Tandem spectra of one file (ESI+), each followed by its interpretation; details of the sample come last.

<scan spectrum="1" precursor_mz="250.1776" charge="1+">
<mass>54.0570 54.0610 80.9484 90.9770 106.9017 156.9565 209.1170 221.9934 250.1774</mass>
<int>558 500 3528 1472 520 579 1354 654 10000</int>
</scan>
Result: The ion is C13H25NNaO2+. This ion alone may not settle the call. Eluted at 3.9 min.

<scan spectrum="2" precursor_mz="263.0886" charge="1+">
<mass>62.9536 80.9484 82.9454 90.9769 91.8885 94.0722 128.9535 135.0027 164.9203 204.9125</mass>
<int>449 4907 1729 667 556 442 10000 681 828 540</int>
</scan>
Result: Likely inorganic or metal-containing ion. Confidence 0.80. Eluted at 3.9 min.

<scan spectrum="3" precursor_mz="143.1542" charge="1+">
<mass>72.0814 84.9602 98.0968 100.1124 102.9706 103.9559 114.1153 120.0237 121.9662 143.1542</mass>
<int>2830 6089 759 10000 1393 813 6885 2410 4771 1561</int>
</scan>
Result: Ion C8H19N2+, likely [M+H]+ of C8H18N2; structure open. Confidence 0.74. Eluted at 3.9 min.
Peaks: 72.0814: C4H10N+ (loss of C4H9N) | 98.0968: C6H12N+ (loss of C2H7N) | 100.1124: C6H14N+ (loss of C2H5N) | 143.1542: precursor

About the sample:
Organism or sample type: Homo sapiens
MS platform: Q Exactive
Study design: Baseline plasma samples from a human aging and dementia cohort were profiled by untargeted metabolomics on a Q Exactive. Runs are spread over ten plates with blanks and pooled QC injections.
This injection: material: blood plasma
Project: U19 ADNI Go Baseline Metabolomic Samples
